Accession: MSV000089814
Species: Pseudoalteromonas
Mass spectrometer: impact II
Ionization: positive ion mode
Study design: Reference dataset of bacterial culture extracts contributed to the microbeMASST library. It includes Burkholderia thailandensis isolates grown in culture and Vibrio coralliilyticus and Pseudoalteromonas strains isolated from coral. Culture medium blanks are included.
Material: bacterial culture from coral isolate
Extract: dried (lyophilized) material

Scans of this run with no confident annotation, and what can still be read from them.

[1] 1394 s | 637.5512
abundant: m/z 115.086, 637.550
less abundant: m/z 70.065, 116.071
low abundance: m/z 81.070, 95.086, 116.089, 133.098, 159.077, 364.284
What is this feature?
Likely formula C38H72N2O5 ([M+H]+, ion C38H73N2O5+). Likely class: Carboxylic acids and derivatives. (p = 0.94).
Candidates for C38H72N2O5 [M+H]+, with the chance of each: CCCCCCCCC=CCCCCCCCC(=O)OC(CCCCCCC)CCCCCCC(=O)NC(CCCN)C(=O)O, p=0.12 | CCCCCCC=CCCCCCCCC(=O)OC(CCCCCCCC)CCCCCCCC(=O)NC(CCCN)C(=O)O, p=0.04 | CCCCCCCCC=CCCCCCCCC(=O)OC(CCCCCCCCCCCC)CC(=O)NC(CCCN)C(=O)O (in silico), p=0.04 | CCCCCCCCC=CCCCCCCCCCC(=O)OC(CCCCCC)CCCCCC(=O)NC(CCCN)C(=O)O, p=0.03 | not listed, p=0.77
Peaks: 70.065 C4H8N+ | 115.086 C5H11N2O+ | 116.071 C5H10NO2+ | 133.098 C5H13N2O2+ | 637.550 C38H73N2O5+ (precursor)

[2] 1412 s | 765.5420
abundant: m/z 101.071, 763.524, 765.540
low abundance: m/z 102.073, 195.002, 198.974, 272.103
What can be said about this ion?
Ion formula probably C49H74NaO5+. This ion alone may not settle the call.

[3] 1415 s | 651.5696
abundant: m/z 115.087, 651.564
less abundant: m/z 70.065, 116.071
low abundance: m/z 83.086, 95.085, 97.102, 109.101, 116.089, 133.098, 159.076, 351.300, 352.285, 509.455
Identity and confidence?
Tentatively CCCCCCCCC=CCCCCCCCCCCCC(=O)OC(CCCCC)CCCCCC(=O)NC(CCCN)C(=O)O or a related isomer (C39H74N2O5, [M+H]+). Likely class: Carboxylic acids and derivatives. (p = 0.52).
Peaks: 70.065 C4H8N+ | 95.085 C7H11+ | 109.101 C8H13+ | 115.087 C5H11N2O+ | 116.071 C5H10NO2+ | 159.076 C6H11N2O3+ | 352.285 C21H38NO3+ | 509.455 C32H61O4+ | 651.564 C39H75N2O5+ (precursor)

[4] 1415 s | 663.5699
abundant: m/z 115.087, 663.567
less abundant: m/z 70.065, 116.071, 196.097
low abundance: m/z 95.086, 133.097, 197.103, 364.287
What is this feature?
Likely formula C40H74N2O5 ([M+H]+, ion C40H75N2O5+). (p = 0.96).
Candidates for C40H74N2O5 [M+H]+, with the chance of each: CCCCCCCC=CCCCCCCCC(=O)OC(C=CCCCCCCCC)CCCCCCC(=O)NC(CCCN)C(=O)O, p=0.08 | CCCCCC=CCC=CCCCCCCCC(=O)OC(CCCCCCCC)CCCCCCCC(=O)NC(CCCN)C(=O)O, p=0.04 | CCCCCC=CCC=CCCCCCCCCCCCC(=O)OC(CCCCCC)CCCCCC(=O)NC(CCCN)C(=O)O, p=0.03 | not listed, p=0.85
Peaks: 70.065 C4H8N+ | 95.086 C7H11+ | 115.087 C5H11N2O+ | 116.071 C5H10NO2+ | 133.097 C5H13N2O2+ | 196.097 C10H14NO3+ | 663.567 C40H75N2O5+ (precursor)

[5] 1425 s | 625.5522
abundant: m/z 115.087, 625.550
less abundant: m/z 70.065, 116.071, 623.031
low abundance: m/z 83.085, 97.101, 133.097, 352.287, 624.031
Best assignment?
Likely formula C37H72N2O5 ([M+H]+, ion C37H73N2O5+). Likely class: Carboxylic acids and derivatives. (p = 1.00).
Candidates for C37H72N2O5 [M+H]+, with the chance of each: CCCCCCCCCCCCCCCC(=O)OC(CCCCCCCCCCCCC)CC(=O)NC(CCCN)C(=O)O, p=0.20 | CCCCCCCCCCCCCCCC(=O)OC(CCCCCCCC)CCCCCCC(=O)NC(CCCN)C(=O)O, p=0.05 | not listed, p=0.75
Peaks: 70.065 C4H8N+ | 115.087 C5H11N2O+ | 116.071 C5H10NO2+ | 133.097 C5H13N2O2+ | 625.550 C37H73N2O5+ (precursor)
